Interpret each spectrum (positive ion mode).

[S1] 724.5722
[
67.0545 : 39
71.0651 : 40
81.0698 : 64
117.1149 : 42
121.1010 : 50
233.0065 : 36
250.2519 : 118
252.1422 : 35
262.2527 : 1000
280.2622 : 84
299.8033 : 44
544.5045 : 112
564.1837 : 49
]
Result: A weak lead: HexCer 36:3;O2, C42H77NO8, [M+H]+. Estimated probability 0.60. RT = 579 s.
Assigned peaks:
- 280.2622 = C18H34NO+
- 262.2527 = C18H32N+
- 250.2519 = C17H32N+
- 121.1010 = C9H13+
- 81.0698 = C6H9+

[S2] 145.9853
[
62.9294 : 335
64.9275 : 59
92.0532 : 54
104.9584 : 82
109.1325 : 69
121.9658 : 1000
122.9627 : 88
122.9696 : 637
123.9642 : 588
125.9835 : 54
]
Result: Likely inorganic or metal-containing ion. Estimated probability 0.80. RT = 600 s

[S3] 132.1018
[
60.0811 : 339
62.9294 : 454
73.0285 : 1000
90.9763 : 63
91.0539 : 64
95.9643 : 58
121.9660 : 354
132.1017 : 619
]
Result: C6H14NO2+; most likely C6H14NO2 as [M]+. No structure assigned. Estimated probability 0.80. RT = 604 s.
Assigned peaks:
- 132.1017 = C6H14NO2+ precursor
- 73.0285 = C3H5O2+ (loss of C3H9N)
- 60.0811 = C3H10N+ (loss of C3H4O2)
Chance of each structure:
- 2-formyloxyethyl(trimethyl)azanium, C[N+](C)(C)CCOC=O as [M]+ (0.26)
- Beta-alanine betaine, C[N+](C)(C)CCC(=O)[O-] as [M+H]+ (0.11)
- none of these (0.63)

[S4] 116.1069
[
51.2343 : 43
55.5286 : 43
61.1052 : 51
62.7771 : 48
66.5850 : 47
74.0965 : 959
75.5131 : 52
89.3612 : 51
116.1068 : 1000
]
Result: Composition C6H14NO+; not identified further. A better scan would help confirm this. Estimated probability 0.98. RT = 612 s.
Assigned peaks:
- 116.1068 = C6H14NO+ precursor
- 74.0965 = C4H12N+ (loss of C2H2O)

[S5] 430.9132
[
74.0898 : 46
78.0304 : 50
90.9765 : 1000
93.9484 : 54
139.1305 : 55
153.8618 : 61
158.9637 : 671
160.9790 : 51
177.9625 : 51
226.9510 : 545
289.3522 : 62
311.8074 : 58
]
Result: Likely salt cluster ion: C6H6O12Na7+. Estimated probability 0.84. RT = 617 s

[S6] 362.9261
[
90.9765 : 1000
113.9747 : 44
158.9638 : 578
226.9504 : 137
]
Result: Likely salt cluster ion: C5H5O10Na6+. Estimated probability 0.94. RT = 617 s

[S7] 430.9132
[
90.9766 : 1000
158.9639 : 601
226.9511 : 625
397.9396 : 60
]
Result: Likely salt cluster ion: C6H6O12Na7+. Estimated probability 0.84. RT = 640 s

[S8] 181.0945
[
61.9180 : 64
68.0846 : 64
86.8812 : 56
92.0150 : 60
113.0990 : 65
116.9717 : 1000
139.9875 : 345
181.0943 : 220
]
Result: Composition C7H14N2NaO2+; not identified further. A better scan would help confirm this. Much of the strong signal is not assigned to this ion. RT = 640 s

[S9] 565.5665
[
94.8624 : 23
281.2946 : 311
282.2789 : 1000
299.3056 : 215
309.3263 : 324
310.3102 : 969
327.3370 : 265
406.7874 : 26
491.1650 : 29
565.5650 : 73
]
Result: [M+H]+ of C36H72N2O2; probably N-[2-(hexadecanoylamino)ethyl]octadecanamide, CCCCCCCCCCCCCCCCCC(=O)NCCNC(=O)CCCCCCCCCCCCCCC or a near isomer. Estimated probability 0.73. RT = 650 s.
Assigned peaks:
- 565.5650 = C36H73N2O2+ precursor
- 327.3370 = C20H43N2O+
- 310.3102 = C20H40NO+
- 309.3263 = C20H41N2+
- 299.3056 = C18H39N2O+
- 282.2789 = C18H36NO+
- 281.2946 = C18H37N2+
Chance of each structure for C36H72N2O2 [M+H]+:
- N-[2-(hexadecanoylamino)ethyl]octadecanamide, CCCCCCCCCCCCCCCCCC(=O)NCCNC(=O)CCCCCCCCCCCCCCC (0.73)
- none of these (0.27)

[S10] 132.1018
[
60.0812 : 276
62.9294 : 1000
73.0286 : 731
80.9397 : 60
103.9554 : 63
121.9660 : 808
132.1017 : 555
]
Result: C6H14NO2+; most likely C6H14NO2 as [M]+. No structure assigned. Much of the strong signal is not assigned to this ion. RT = 654 s

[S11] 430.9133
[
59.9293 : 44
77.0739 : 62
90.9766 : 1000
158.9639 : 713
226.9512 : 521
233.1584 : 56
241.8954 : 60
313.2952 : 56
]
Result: Likely salt cluster ion: C6H6O12Na7+. Estimated probability 0.84. RT = 662 s

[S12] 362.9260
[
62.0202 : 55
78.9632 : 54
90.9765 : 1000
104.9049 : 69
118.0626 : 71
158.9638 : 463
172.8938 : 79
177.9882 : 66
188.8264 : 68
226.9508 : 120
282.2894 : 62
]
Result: Likely inorganic or metal-containing ion. Estimated probability 0.80. RT = 662 s

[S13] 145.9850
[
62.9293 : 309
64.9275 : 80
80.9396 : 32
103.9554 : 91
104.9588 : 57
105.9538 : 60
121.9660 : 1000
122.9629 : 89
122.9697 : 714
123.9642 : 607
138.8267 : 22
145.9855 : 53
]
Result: Likely inorganic or metal-containing ion. Estimated probability 0.80. RT = 668 s

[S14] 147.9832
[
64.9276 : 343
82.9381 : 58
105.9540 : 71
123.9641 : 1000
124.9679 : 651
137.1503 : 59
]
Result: Likely inorganic or metal-containing ion. Estimated probability 0.80. RT = 671 s

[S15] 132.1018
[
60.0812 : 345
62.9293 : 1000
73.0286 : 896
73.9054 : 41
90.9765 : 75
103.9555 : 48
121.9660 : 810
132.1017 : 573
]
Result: C6H14NO2+; most likely C6H14NO2 as [M]+. No structure assigned. RT = 676 s

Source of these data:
Source given for the study: environmental samples
Acquired on: Q Exactive
This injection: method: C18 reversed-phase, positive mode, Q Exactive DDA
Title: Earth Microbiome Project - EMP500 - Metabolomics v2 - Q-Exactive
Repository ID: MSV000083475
